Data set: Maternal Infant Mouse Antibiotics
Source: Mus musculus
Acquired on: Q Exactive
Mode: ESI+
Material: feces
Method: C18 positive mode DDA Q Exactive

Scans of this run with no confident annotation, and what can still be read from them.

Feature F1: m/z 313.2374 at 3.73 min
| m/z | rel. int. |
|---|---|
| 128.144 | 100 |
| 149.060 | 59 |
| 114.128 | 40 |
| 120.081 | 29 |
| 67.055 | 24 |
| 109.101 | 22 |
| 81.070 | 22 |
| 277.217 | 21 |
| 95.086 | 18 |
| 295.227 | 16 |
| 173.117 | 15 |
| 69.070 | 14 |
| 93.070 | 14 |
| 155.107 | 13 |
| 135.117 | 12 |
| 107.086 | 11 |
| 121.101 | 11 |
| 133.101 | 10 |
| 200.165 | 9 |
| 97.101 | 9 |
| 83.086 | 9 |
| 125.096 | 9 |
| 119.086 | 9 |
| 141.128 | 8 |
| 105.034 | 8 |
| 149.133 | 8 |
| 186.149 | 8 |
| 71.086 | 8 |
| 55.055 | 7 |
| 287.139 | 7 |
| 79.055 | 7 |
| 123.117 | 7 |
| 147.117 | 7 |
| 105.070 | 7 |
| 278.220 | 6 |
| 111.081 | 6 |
Precursor loses H2O to 295.227, 2 H2O to 277.217. Small ions: 173.117 C9H17O3+, 155.107 C9H15O2+, 149.133 C11H17+, 141.128 C9H17O+, 128.144 C8H18N+, 125.096 C8H13O+, 123.117 C9H15+, 120.081 C8H10N+, 114.128 C7H16N+, 111.081 C7H11O+, 109.101 C8H13+, 107.086 C8H11+, 105.070 C8H9+, 97.101 C7H13+, 95.086 C7H11+, 93.070 C7H9+, 83.086 C6H11+, 81.070 C6H9+, 79.055 C6H7+, 71.086 C5H11+, 69.070 C5H9+, 67.055 C5H7+. Often a marker: 120.081 (phenylalanine immonium); isomers are possible.

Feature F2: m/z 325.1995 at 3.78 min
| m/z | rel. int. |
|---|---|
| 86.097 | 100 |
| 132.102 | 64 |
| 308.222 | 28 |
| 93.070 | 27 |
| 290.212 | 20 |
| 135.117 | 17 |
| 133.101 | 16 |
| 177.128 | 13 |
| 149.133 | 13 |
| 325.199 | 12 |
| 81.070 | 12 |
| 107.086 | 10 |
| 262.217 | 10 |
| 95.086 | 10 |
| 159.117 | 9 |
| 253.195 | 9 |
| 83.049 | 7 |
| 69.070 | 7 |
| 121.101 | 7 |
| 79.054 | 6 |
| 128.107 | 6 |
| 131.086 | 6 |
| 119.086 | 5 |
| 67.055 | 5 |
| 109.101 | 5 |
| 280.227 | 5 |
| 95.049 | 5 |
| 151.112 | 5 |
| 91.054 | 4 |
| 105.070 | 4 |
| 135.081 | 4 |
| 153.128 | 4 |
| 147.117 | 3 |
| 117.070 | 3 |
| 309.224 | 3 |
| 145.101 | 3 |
Small ions: 159.117 C12H15+, 149.133 C11H17+, 132.102 C6H14NO2+, 131.086 C10H11+, 128.107 C7H14NO+, 119.086 C9H11+, 107.086 C8H11+, 95.086 C7H11+, 93.070 C7H9+, 86.097 C5H12N+, 83.049 C5H7O+, 81.070 C6H9+, 79.054 C6H7+, 69.070 C5H9+, 67.055 C5H7+. Often a marker: 86.097 (leucine or isoleucine immonium); isomers are possible.

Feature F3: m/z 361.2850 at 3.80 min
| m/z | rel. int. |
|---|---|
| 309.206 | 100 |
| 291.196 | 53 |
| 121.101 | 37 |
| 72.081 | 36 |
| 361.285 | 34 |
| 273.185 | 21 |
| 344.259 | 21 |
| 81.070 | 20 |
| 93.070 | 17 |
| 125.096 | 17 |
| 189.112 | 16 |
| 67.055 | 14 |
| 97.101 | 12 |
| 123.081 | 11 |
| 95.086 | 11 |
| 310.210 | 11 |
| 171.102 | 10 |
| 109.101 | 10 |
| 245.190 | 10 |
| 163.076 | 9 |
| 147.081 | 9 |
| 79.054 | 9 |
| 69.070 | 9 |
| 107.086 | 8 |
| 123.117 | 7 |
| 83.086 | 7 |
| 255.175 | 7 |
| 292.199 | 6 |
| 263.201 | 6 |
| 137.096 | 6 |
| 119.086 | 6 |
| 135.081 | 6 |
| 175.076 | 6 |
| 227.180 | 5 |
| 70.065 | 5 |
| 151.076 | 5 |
The ion is C22H37N2O2+. This scan alone may not settle the call. (p = 0.97).
Peaks: m/z 361.285 precursor | m/z 344.259 C22H34NO2+ | m/z 273.185 C18H25O2+ | m/z 263.201 C17H27O2+ | m/z 245.190 C17H25O+ | m/z 227.180 C17H23+ | m/z 175.076 C11H11O2+ | m/z 163.076 C10H11O2+ | m/z 151.076 C9H11O2+ | m/z 147.081 C10H11O+ | m/z 137.096 C9H13O+ | m/z 135.081 C9H11O+ | m/z 125.096 C8H13O+ | m/z 123.117 C9H15+ | m/z 123.081 C8H11O+ | m/z 119.086 C9H11+ | m/z 109.101 C8H13+ | m/z 107.086 C8H11+ | m/z 97.101 C7H13+ | m/z 95.086 C7H11+ | m/z 93.070 C7H9+ | m/z 83.086 C6H11+ | m/z 81.070 C6H9+ | m/z 79.054 C6H7+ | m/z 72.081 C4H10N+ | m/z 70.065 C4H8N+ | m/z 69.070 C5H9+ | m/z 67.055 C5H7+

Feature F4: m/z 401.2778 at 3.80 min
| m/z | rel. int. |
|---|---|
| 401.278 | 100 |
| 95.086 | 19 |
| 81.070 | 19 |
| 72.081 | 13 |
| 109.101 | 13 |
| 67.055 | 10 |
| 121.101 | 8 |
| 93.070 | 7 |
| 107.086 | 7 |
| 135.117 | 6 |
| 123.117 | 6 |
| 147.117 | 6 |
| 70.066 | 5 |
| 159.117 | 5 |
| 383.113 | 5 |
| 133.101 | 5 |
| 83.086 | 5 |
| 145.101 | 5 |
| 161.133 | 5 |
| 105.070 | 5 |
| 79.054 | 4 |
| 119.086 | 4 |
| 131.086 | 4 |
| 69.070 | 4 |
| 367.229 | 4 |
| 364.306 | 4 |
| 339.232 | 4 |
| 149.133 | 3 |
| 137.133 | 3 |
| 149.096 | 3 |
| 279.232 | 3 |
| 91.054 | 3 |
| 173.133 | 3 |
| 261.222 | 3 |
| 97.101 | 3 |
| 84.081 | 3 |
Ion formula probably C22H38N2NaO3+. Another ion of the same compound would help confirm this. (p = 0.71).
Peaks: m/z 401.278 precursor | m/z 279.232 C18H31O2+ | m/z 261.222 C18H29O+ | m/z 173.133 C13H17+ | m/z 161.133 C12H17+ | m/z 159.117 C12H15+ | m/z 149.133 C11H17+ | m/z 149.096 C10H13O+ | m/z 147.117 C11H15+ | m/z 145.101 C11H13+ | m/z 137.133 C10H17+ | m/z 131.086 C10H11+ | m/z 123.117 C9H15+ | m/z 119.086 C9H11+ | m/z 109.101 C8H13+ | m/z 107.086 C8H11+ | m/z 105.070 C8H9+ | m/z 97.101 C7H13+ | m/z 95.086 C7H11+ | m/z 93.070 C7H9+ | m/z 91.054 C7H7+ | m/z 84.081 C5H10N+ | m/z 83.086 C6H11+ | m/z 81.070 C6H9+ | m/z 79.054 C6H7+ | m/z 72.081 C4H10N+ | m/z 70.066 C4H8N+ | m/z 69.070 C5H9+ | m/z 67.055 C5H7+

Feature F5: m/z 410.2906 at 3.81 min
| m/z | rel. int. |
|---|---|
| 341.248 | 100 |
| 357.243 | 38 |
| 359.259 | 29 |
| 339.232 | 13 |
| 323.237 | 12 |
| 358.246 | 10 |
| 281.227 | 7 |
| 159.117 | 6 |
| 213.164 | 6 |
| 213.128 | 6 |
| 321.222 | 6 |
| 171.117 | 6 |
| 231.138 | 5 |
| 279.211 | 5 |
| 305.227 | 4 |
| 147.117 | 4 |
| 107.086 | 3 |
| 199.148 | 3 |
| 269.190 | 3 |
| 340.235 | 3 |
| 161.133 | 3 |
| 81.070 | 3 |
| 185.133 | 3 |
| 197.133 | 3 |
Likely formula C23H36O5 ([M+NH4]+, ion C23H40NO5+).

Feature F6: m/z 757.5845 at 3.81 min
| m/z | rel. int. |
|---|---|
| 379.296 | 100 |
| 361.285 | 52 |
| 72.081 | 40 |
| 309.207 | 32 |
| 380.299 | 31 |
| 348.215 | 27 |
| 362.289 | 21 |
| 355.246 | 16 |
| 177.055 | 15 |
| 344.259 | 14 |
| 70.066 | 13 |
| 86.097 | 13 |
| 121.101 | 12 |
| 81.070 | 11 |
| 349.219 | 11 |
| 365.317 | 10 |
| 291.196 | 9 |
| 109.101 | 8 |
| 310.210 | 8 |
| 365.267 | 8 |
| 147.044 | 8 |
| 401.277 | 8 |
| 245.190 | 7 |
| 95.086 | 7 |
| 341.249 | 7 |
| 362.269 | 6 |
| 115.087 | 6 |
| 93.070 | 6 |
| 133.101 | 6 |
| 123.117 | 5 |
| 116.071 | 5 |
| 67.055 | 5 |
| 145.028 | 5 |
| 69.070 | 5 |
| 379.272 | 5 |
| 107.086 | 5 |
Ion formula probably C44H77N4O6+. This scan alone may not settle the call. (p = 0.69).
Peaks: m/z 401.277 C19H37N4O5+ | m/z 379.296 C22H39N2O3+ | m/z 365.317 C22H41N2O2+ | m/z 362.269 C22H36NO3+ | m/z 361.285 C22H37N2O2+ | m/z 355.246 C18H33N3O4+• | m/z 344.259 C22H34NO2+ | m/z 341.249 C23H33O2+ | m/z 309.207 C18H29O4+ | m/z 291.196 C18H27O3+ | m/z 245.190 C17H25O+ | m/z 177.055 C10H9O3+ | m/z 147.044 C9H7O2+ | m/z 145.028 C9H5O2+ | m/z 123.117 C9H15+ | m/z 116.071 C5H10NO2+ | m/z 115.087 C5H11N2O+ | m/z 109.101 C8H13+ | m/z 107.086 C8H11+ | m/z 95.086 C7H11+ | m/z 93.070 C7H9+ | m/z 86.097 C5H12N+ | m/z 81.070 C6H9+ | m/z 72.081 C4H10N+ | m/z 70.066 C4H8N+ | m/z 69.070 C5H9+ | m/z 67.055 C5H7+

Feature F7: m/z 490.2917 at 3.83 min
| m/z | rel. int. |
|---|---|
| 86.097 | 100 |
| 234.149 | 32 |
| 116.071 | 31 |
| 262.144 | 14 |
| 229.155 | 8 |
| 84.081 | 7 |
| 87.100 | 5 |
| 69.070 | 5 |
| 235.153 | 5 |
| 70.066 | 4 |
Ion formula probably C26H40N3O6+. Class: Carboxylic acids and derivatives. (p = 0.86).
Peaks: m/z 262.144 C15H20NO3+ | m/z 234.149 C14H20NO2+ | m/z 229.155 C11H21N2O3+ | m/z 116.071 C5H10NO2+ | m/z 86.097 C5H12N+ | m/z 84.081 C5H10N+ | m/z 70.066 C4H8N+ | m/z 69.070 C5H9+

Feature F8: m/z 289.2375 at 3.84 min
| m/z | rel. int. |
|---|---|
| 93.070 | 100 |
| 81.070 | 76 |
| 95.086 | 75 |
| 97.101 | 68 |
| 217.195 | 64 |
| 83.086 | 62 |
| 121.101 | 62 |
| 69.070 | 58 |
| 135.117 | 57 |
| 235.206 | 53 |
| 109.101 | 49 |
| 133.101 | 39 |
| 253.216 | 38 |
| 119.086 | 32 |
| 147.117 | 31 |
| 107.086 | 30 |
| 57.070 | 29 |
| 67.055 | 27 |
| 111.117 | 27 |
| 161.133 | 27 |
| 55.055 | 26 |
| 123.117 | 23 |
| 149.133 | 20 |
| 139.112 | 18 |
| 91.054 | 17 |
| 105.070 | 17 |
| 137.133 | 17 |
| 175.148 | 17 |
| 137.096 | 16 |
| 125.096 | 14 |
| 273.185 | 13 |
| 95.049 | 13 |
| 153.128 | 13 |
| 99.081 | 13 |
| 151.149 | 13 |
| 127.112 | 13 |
Likely formula C16H32O4 ([M+H]+, ion C16H33O4+). Class: Fatty Acyls. (p = 1.00).
Possible structures for C16H32O4 [M+H]+ (probability): 10,16-dihydroxyhexadecanoic acid, O=C(O)CCCCCCCCC(O)CCCCCCO (13%) | 9,16-dihydroxy-palmitic acid, O=C(O)CCCCCCCC(O)CCCCCCCO (5%) | 11,16-dihydroxyhexadecanoic acid, O=C(O)CCCCCCCCCC(O)CCCCCO (3%) | none of these (79%)
Peaks: m/z 253.216 C16H29O2+ | m/z 235.206 C16H27O+ | m/z 217.195 C16H25+ | m/z 175.148 C13H19+ | m/z 153.128 C10H17O+ | m/z 151.149 C11H19+ | m/z 149.133 C11H17+ | m/z 147.117 C11H15+ | m/z 139.112 C9H15O+ | m/z 137.133 C10H17+ | m/z 137.096 C9H13O+ | m/z 127.112 C8H15O+ | m/z 125.096 C8H13O+ | m/z 123.117 C9H15+ | m/z 119.086 C9H11+ | m/z 111.117 C8H15+ | m/z 109.101 C8H13+ | m/z 107.086 C8H11+ | m/z 105.070 C8H9+ | m/z 99.081 C6H11O+ | m/z 97.101 C7H13+ | m/z 95.086 C7H11+ | m/z 95.049 C6H7O+ | m/z 93.070 C7H9+ | m/z 91.054 C7H7+ | m/z 83.086 C6H11+ | m/z 81.070 C6H9+ | m/z 69.070 C5H9+ | m/z 67.055 C5H7+ | m/z 57.070 C4H9+ | m/z 55.055 C4H7+

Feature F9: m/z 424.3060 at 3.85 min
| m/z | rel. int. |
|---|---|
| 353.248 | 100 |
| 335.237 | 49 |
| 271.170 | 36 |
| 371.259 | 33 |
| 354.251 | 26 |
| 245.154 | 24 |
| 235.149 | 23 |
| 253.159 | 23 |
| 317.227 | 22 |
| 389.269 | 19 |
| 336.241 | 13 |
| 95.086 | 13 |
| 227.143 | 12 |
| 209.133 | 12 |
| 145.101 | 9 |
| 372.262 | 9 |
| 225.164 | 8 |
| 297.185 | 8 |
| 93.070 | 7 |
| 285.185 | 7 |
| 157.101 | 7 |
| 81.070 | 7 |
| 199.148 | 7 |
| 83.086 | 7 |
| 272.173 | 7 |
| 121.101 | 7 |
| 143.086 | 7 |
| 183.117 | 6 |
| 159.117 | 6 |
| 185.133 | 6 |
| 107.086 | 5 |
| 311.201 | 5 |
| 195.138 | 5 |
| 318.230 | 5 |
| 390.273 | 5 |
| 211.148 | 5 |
Tentatively 7-Ketodeoxycholic acid, CC(CCC(=O)O)C1CCC2C3C(=O)CC4CC(O)CCC4(C)C3CC(O)C12C (C24H38O5, [M+NH4]+). Class: Steroids and steroid derivatives. (p = 0.66).
Possible structures for C24H38O5 [M+NH4]+ (probability): 7-Ketodeoxycholic acid, CC(CCC(=O)O)C1CCC2C3C(=O)CC4CC(O)CCC4(C)C3CC(O)C12C (66%) | none of these (34%)
Peaks: m/z 389.269 C24H37O4+ | m/z 371.259 C24H35O3+ | m/z 353.248 C24H33O2+ | m/z 335.237 C24H31O+ | m/z 311.201 C21H27O2+ | m/z 227.143 C16H19O+ | m/z 225.164 C17H21+ | m/z 211.148 C16H19+ | m/z 209.133 C16H17+ | m/z 199.148 C15H19+ | m/z 195.138 C12H19O2+ | m/z 185.133 C14H17+ | m/z 183.117 C14H15+ | m/z 159.117 C12H15+ | m/z 157.101 C12H13+ | m/z 145.101 C11H13+ | m/z 143.086 C11H11+ | m/z 107.086 C8H11+ | m/z 95.086 C7H11+ | m/z 93.070 C7H9+ | m/z 83.086 C6H11+ | m/z 81.070 C6H9+

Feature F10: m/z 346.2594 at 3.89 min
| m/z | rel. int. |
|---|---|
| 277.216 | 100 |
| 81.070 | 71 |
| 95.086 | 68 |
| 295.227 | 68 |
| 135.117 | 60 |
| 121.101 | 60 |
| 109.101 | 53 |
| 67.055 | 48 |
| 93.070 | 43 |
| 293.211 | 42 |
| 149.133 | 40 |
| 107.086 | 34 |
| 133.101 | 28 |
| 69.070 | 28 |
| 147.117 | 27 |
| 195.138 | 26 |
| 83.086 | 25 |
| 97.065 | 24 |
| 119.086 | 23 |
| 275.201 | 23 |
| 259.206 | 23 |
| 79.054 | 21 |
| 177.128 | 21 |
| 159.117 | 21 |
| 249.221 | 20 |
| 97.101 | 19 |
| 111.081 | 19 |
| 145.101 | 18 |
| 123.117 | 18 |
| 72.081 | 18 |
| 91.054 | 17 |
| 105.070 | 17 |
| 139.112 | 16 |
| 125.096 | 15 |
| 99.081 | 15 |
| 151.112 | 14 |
Ion formula probably C18H36NO5+. (p = 0.66).
Peaks: m/z 293.211 C18H29O3+ | m/z 275.201 C18H27O2+ | m/z 249.221 C17H29O+ | m/z 177.128 C12H17O+ | m/z 159.117 C12H15+ | m/z 151.112 C10H15O+ | m/z 149.133 C11H17+ | m/z 147.117 C11H15+ | m/z 145.101 C11H13+ | m/z 139.112 C9H15O+ | m/z 125.096 C8H13O+ | m/z 123.117 C9H15+ | m/z 119.086 C9H11+ | m/z 111.081 C7H11O+ | m/z 109.101 C8H13+ | m/z 107.086 C8H11+ | m/z 105.070 C8H9+ | m/z 99.081 C6H11O+ | m/z 97.101 C7H13+ | m/z 97.065 C6H9O+ | m/z 95.086 C7H11+ | m/z 93.070 C7H9+ | m/z 91.054 C7H7+ | m/z 83.086 C6H11+ | m/z 81.070 C6H9+ | m/z 79.054 C6H7+ | m/z 72.081 C4H10N+ | m/z 69.070 C5H9+ | m/z 67.055 C5H7+

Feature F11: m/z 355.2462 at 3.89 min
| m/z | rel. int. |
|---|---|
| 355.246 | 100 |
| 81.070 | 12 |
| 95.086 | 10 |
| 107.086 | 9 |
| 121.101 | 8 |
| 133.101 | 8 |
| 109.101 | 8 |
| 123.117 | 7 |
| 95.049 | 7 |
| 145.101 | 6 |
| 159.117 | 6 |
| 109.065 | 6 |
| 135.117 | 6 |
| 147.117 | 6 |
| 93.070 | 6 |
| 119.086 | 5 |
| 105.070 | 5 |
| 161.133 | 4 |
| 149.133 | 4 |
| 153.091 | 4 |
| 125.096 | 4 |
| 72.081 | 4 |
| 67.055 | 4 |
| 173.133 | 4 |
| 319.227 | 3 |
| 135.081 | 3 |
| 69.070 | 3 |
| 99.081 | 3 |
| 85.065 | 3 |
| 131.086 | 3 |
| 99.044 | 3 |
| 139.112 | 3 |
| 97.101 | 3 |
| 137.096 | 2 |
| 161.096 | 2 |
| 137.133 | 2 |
Small ions: 173.133 C13H17+, 161.133 C12H17+, 159.117 C12H15+, 153.091 C9H13O2+, 149.133 C11H17+, 147.117 C11H15+, 145.101 C11H13+, 139.112 C9H15O+, 137.133 C10H17+, 137.096 C9H13O+, 135.081 C9H11O+, 131.086 C10H11+, 125.096 C8H13O+, 123.117 C9H15+, 119.086 C9H11+, 109.101 C8H13+, 109.065 C7H9O+, 107.086 C8H11+, 105.070 C8H9+, 99.081 C6H11O+, 99.044 C5H7O2+, 97.101 C7H13+, 95.086 C7H11+, 95.049 C6H7O+, 93.070 C7H9+, 85.065 C5H9O+, 81.070 C6H9+, 72.081 C4H10N+, 69.070 C5H9+, 67.055 C5H7+.

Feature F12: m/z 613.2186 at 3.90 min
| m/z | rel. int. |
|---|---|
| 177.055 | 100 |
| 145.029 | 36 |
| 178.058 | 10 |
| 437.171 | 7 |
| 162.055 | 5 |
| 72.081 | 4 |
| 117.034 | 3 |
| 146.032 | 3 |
Ion formula probably C34H33N2O9+. (p = 0.63).
Peaks: m/z 437.171 C24H25N2O6+ | m/z 177.055 C10H9O3+ | m/z 162.055 C9H8NO2+ | m/z 145.029 C9H5O2+ | m/z 72.081 C4H10N+

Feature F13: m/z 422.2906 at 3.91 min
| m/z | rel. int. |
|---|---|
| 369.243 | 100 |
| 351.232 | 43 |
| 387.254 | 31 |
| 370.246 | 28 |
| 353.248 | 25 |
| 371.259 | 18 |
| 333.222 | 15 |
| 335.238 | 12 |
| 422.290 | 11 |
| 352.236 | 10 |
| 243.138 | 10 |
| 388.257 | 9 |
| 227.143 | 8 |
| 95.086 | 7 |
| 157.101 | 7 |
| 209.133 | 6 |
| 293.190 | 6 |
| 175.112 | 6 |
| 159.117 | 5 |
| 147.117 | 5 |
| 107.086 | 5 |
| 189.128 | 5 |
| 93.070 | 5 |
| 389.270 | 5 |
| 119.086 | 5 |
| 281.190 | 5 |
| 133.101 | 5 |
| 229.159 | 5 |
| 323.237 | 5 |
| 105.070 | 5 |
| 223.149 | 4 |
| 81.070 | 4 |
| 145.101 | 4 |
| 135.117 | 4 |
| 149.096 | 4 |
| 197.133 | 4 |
Tentatively 3a-7,12-diketo-cholanic-acid, CC(CCC(=O)O)C1CCC2C3C(=O)CC4CC(O)CCC4(C)C3CC(=O)C12C or a related isomer (C24H36O5, [M+NH4]+). Class: Steroids and steroid derivatives. (p = 0.63).
Possible structures for C24H36O5 [M+NH4]+ (probability): 3a-7,12-diketo-cholanic-acid, CC(CCC(=O)O)C1CCC2C3C(=O)CC4CC(O)CCC4(C)C3CC(=O)C12C (33%) | 3alpha-Hydroxy-1,7-dioxo-5beta-cholan-24-oic Acid, CC(CCC(=O)O)C1CCC2C3C(=O)CC4CC(O)CC(=O)C4(C)C3CCC12C (5%) | CC(CCC(=O)O)C1CCC2C3CC(=O)C4CC(=O)CCC4(C)C3CC(O)C12C (3%) | none of these (59%)
Peaks: m/z 422.290 precursor | m/z 387.254 C24H35O4+ | m/z 369.243 C24H33O3+ | m/z 351.232 C24H31O2+ | m/z 333.222 C24H29O+ | m/z 323.237 C23H31O+ | m/z 293.190 C21H25O+ | m/z 229.159 C16H21O+ | m/z 227.143 C16H19O+ | m/z 223.149 C17H19+ | m/z 209.133 C16H17+ | m/z 197.133 C15H17+ | m/z 189.128 C13H17O+ | m/z 175.112 C12H15O+ | m/z 159.117 C12H15+ | m/z 157.101 C12H13+ | m/z 149.096 C10H13O+ | m/z 147.117 C11H15+ | m/z 145.101 C11H13+ | m/z 119.086 C9H11+ | m/z 107.086 C8H11+ | m/z 105.070 C8H9+ | m/z 95.086 C7H11+ | m/z 93.070 C7H9+ | m/z 81.070 C6H9+

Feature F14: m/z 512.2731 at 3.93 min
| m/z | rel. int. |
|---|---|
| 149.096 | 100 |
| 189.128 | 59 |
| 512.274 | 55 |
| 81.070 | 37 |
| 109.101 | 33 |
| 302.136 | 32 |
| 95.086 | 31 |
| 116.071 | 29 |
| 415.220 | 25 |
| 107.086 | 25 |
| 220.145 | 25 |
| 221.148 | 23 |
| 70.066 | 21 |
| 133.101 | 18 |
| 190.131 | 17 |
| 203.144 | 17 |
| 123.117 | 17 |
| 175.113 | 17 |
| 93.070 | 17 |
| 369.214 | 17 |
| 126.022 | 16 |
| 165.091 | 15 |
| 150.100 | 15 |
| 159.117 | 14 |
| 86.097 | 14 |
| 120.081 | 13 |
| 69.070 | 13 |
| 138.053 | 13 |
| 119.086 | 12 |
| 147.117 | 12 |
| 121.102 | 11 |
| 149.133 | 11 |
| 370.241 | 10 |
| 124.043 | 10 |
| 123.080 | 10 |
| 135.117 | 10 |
Likely formula C26H39N3O6 ([M+Na]+, ion C26H39N3NaO6+). Class: Carboxylic acids and derivatives. Another ion of the same compound would help confirm this. (p = 0.74).
Peaks: m/z 512.274 precursor | m/z 415.220 C21H32N2NaO5+ | m/z 369.214 C19H31NO6+• | m/z 302.136 C15H21NNaO4+ | m/z 220.145 C12H18N3O+ | m/z 203.144 C14H19O+ | m/z 189.128 C13H17O+ | m/z 175.113 C12H15O+ | m/z 165.091 C10H13O2+ | m/z 159.117 C12H15+ | m/z 149.133 C11H17+ | m/z 149.096 C10H13O+ | m/z 147.117 C11H15+ | m/z 138.053 C5H9NNaO2+ | m/z 123.117 C9H15+ | m/z 123.080 C8H11O+ | m/z 120.081 C8H10N+ | m/z 119.086 C9H11+ | m/z 116.071 C5H10NO2+ | m/z 109.101 C8H13+ | m/z 107.086 C8H11+ | m/z 95.086 C7H11+ | m/z 93.070 C7H9+ | m/z 86.097 C5H12N+ | m/z 81.070 C6H9+ | m/z 70.066 C4H8N+ | m/z 69.070 C5H9+

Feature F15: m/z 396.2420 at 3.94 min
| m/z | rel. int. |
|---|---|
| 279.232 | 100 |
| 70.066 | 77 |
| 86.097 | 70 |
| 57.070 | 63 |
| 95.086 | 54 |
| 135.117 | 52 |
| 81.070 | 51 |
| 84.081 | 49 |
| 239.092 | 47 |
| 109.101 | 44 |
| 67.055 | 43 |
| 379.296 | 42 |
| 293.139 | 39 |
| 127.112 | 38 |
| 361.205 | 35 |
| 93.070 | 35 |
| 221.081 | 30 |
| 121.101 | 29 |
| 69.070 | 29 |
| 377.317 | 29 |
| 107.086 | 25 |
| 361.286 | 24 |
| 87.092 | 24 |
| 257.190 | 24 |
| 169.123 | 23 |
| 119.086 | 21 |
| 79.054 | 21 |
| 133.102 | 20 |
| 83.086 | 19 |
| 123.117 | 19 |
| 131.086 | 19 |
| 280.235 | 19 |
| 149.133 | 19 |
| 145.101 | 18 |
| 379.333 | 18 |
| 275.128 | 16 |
Ion formula probably C18H38NO6S+. Another ion of the same compound would help confirm this. (p = 0.78).
Peaks: m/z 361.205 C18H33O5S+ | m/z 169.123 C10H17O2+ | m/z 149.133 C11H17+ | m/z 145.101 C11H13+ | m/z 131.086 C10H11+ | m/z 127.112 C8H15O+ | m/z 123.117 C9H15+ | m/z 119.086 C9H11+ | m/z 109.101 C8H13+ | m/z 107.086 C8H11+ | m/z 95.086 C7H11+ | m/z 93.070 C7H9+ | m/z 86.097 C5H12N+ | m/z 84.081 C5H10N+ | m/z 83.086 C6H11+ | m/z 81.070 C6H9+ | m/z 79.054 C6H7+ | m/z 70.066 C4H8N+ | m/z 69.070 C5H9+ | m/z 67.055 C5H7+ | m/z 57.070 C4H9+

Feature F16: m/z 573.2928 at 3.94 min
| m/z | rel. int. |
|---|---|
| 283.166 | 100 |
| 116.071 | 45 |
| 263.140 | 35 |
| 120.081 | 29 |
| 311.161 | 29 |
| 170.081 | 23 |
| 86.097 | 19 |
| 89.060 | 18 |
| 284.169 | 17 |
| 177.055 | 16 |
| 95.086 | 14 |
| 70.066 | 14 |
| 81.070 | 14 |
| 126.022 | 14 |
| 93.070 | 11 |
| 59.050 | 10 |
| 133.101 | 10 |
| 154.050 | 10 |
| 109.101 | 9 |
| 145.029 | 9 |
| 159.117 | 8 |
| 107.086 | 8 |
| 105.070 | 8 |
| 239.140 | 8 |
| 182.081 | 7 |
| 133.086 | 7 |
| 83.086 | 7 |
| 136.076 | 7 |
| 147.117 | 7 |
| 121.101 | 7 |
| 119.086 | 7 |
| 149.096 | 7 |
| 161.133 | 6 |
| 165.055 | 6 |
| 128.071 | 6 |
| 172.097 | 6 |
Small ions: 172.097 C8H14NO3+, 170.081 C8H12NO3+, 161.133 C12H17+, 159.117 C12H15+, 154.050 C7H8NO3+, 149.096 C10H13O+, 147.117 C11H15+, 136.076 C8H10NO+, 128.071 C6H10NO2+, 120.081 C8H10N+, 119.086 C9H11+, 116.071 C5H10NO2+, 109.101 C8H13+, 107.086 C8H11+, 105.070 C8H9+, 95.086 C7H11+, 93.070 C7H9+, 89.060 C4H9O2+, 86.097 C5H12N+, 83.086 C6H11+, 81.070 C6H9+, 70.066 C4H8N+, 59.050 C3H7O+. Often a marker: 120.081 (phenylalanine immonium), 89.060 (polyethylene glycol unit), 86.097 (leucine or isoleucine immonium); isomers are possible. Tentative formulas, best first: C29H41N4O8+ (96% of fragment height).
